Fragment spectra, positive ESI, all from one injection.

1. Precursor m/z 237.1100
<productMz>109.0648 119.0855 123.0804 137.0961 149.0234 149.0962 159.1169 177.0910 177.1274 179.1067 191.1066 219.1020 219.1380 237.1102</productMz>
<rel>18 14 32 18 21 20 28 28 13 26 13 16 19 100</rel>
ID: Best ion formula, uncertain: C11H18NaO4+. Estimated probability 0.59. Retention time: 392 s.

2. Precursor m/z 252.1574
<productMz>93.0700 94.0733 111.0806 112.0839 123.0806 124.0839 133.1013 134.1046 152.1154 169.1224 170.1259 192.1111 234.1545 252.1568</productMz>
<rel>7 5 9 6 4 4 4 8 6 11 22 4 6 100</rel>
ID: The ion is C12H23NNaO3+. Another ion of the same compound would help confirm this. Retention time: 399 s.

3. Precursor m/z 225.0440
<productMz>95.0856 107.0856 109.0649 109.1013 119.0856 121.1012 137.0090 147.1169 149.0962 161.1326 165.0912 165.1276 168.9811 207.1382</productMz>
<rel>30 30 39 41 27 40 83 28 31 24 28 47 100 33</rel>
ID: Precursor loses C4H8 to 168.9811. Fragments with one fitting formula: 109.0649 C7H9O+. Retention time: 410 s.

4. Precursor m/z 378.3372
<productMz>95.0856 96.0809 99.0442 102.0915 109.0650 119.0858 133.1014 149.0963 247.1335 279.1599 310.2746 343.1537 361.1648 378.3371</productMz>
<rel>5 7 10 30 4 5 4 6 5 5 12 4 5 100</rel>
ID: Precursor loses C5H8 to 310.2746. Best ion formula, uncertain: C24H44NO2+. Estimated probability 0.62. Retention time: 416 s.

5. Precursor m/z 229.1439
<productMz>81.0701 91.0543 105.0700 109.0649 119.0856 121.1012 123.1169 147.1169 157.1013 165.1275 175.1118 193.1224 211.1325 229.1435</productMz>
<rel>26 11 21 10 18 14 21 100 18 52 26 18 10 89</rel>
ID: Precursor loses H2O to 211.1325, 2 H2O to 193.1224, 3 H2O to 175.1118, CH2O2 + H2O to 165.1275. Probably FA 12:2;O2, C12H20O4, as [M+H]+. Estimated probability 0.74. Retention time: 417 s.

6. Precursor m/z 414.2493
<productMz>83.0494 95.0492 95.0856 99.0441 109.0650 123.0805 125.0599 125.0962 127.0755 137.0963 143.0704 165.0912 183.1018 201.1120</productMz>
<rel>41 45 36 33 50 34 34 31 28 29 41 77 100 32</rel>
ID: Ion C21H36NO7+, likely [M+H]+ of C21H35NO7; structure open. Estimated probability 0.86. Retention time: 419 s.

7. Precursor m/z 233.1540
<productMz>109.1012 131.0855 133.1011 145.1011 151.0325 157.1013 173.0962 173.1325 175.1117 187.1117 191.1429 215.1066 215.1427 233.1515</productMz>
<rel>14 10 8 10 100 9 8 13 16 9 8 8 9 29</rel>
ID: Precursor loses C2H4O2 to 173.1325. The ion is C15H21O2+. Retention time: 429 s.

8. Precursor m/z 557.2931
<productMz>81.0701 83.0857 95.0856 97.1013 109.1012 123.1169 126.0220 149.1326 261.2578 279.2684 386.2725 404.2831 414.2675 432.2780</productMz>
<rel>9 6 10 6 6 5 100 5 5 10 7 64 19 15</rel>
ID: Ion C24H49N2O8S2+, likely [M+H]+ of C24H48N2O8S2; structure open. Estimated probability 0.78. Retention time: 430 s.
Possible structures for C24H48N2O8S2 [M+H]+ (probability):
10% O=C(CCCCCCCCCCCCCCCCCCC(=O)NCCS(=O)(=O)O)NCCS(=O)(=O)O (in silico)
90% none of these

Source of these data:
Source given for the study: environmental samples
MS platform: Q Exactive
Preparation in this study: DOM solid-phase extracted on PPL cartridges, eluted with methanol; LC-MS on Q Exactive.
Sample: material: seawater dissolved organic matter (PPL extract); setting: water depth 2 m; extract: PPL solid-phase extraction, methanol
Study: DOM - Patagonia Fjord
Repository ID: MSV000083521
